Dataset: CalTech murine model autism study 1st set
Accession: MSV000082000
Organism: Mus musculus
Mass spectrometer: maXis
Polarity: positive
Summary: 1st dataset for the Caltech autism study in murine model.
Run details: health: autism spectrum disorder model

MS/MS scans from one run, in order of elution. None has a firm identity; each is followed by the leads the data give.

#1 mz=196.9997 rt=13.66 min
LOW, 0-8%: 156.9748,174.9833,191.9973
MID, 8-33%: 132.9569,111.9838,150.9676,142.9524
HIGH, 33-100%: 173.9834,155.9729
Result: Reads as inorganic or metal-containing ion. Confidence 0.80.

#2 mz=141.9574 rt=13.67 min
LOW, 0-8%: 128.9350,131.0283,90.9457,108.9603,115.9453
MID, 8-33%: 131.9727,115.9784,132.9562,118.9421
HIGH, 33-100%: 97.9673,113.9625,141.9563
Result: Reads as inorganic or metal-containing ion. Confidence 0.80.

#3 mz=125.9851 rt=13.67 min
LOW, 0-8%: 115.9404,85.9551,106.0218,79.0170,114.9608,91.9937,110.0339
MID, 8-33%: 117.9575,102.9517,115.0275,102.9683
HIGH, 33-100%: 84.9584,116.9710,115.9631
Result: Reads as inorganic or metal-containing ion. Confidence 0.80.

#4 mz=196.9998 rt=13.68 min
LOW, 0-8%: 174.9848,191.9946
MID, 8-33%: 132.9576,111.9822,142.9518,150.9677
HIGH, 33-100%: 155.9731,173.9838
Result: Reads as inorganic or metal-containing ion. Confidence 0.80.

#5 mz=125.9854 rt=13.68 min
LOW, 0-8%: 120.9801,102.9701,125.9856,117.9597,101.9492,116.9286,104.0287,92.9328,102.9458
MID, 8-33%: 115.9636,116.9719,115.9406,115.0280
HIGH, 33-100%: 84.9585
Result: Reads as inorganic or metal-containing ion. Confidence 0.80.

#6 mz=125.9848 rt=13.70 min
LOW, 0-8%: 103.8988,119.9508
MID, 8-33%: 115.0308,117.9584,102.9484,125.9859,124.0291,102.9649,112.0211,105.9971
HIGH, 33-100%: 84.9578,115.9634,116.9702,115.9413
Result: Reads as inorganic or metal-containing ion. Confidence 0.80.

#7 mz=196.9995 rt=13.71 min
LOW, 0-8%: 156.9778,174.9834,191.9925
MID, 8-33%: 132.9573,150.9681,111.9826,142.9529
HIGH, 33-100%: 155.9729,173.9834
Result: Reads as inorganic or metal-containing ion. Confidence 0.80.

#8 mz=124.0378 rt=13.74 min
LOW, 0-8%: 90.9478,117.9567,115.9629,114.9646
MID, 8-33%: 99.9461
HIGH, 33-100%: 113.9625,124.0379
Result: Reads as inorganic or metal-containing ion. Confidence 0.80.

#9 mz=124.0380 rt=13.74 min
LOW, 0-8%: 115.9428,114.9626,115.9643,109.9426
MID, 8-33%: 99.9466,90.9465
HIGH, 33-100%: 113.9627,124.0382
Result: Reads as inorganic or metal-containing ion. Confidence 0.80.

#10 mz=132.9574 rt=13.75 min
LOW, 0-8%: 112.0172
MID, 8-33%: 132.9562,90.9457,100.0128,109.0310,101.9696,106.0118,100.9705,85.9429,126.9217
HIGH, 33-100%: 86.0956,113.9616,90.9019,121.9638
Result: Likely iron adduct ion: FeC2H5O3+. Confidence 0.97.

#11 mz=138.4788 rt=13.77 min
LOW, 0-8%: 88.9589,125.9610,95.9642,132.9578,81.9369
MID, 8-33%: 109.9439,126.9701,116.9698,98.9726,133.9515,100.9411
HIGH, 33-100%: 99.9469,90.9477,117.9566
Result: Reads as inorganic or metal-containing ion. Confidence 0.80.

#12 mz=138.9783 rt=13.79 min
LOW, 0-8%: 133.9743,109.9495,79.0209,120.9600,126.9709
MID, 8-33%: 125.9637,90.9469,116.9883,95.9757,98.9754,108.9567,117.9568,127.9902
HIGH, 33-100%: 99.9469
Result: Reads as inorganic or metal-containing ion. Confidence 0.80.

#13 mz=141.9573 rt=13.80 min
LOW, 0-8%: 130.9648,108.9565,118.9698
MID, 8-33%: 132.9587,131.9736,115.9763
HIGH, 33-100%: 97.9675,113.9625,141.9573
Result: Reads as inorganic or metal-containing ion. Confidence 0.80.

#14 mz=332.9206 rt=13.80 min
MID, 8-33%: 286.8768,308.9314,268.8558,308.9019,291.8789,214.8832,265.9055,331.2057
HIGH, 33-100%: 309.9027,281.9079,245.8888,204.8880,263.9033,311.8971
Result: Precursor loses C2H6O to 286.8768.

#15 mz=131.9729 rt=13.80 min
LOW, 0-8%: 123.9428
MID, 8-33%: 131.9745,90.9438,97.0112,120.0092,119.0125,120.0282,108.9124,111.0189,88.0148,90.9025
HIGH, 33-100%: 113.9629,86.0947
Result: Reads as inorganic or metal-containing ion. Confidence 0.80.

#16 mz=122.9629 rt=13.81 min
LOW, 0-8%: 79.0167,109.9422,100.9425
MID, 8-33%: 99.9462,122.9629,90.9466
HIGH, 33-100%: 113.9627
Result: Reads as inorganic or metal-containing ion. Confidence 0.80.

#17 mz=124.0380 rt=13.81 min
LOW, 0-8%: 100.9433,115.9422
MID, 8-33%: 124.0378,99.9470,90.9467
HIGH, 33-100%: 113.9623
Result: Reads as inorganic or metal-containing ion. Confidence 0.80.

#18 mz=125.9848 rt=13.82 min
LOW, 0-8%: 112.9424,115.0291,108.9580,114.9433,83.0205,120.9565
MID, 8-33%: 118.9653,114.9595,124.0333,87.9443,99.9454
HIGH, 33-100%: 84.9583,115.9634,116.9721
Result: Reads as inorganic or metal-containing ion. Confidence 0.80.

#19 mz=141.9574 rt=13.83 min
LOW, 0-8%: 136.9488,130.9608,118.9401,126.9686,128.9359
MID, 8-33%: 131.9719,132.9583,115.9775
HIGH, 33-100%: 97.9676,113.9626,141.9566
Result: Reads as inorganic or metal-containing ion. Confidence 0.80.

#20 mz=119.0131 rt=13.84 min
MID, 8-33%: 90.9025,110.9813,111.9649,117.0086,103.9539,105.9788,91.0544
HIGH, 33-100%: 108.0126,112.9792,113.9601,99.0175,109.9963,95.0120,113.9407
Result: Unknown.

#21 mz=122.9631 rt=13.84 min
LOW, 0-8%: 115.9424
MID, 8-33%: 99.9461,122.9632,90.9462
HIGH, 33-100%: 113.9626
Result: Reads as inorganic or metal-containing ion. Confidence 0.80.

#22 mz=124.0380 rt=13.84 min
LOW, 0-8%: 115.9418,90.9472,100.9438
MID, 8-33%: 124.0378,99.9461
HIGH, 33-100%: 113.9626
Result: Reads as inorganic or metal-containing ion. Confidence 0.80.

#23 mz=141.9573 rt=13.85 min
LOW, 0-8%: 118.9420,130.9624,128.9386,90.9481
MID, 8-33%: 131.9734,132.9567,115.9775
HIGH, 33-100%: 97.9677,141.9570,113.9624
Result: Reads as inorganic or metal-containing ion. Confidence 0.80.

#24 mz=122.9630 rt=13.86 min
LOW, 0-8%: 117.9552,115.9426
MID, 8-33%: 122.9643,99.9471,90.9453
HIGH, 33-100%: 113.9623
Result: Reads as inorganic or metal-containing ion. Confidence 0.80.

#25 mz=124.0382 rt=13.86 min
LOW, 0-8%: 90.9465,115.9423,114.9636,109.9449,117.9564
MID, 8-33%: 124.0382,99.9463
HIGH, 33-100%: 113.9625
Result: Reads as inorganic or metal-containing ion. Confidence 0.80.

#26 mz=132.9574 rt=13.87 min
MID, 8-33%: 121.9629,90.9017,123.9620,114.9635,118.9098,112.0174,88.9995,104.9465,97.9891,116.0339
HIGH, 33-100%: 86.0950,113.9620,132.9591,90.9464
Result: Likely iron adduct ion: FeC2H5O3+. Confidence 0.97.

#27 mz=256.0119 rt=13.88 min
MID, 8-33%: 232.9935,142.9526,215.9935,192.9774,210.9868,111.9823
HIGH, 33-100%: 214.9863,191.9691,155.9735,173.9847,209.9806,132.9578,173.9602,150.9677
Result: Reads as inorganic or metal-containing ion. Confidence 0.80.

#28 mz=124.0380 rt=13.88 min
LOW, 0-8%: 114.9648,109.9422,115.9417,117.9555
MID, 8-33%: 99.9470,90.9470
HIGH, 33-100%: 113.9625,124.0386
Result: Reads as inorganic or metal-containing ion. Confidence 0.80.

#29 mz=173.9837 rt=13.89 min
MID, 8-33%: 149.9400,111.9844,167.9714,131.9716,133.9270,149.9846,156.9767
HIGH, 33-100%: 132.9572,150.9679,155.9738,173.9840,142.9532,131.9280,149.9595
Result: Reads as inorganic or metal-containing ion. Confidence 0.80.
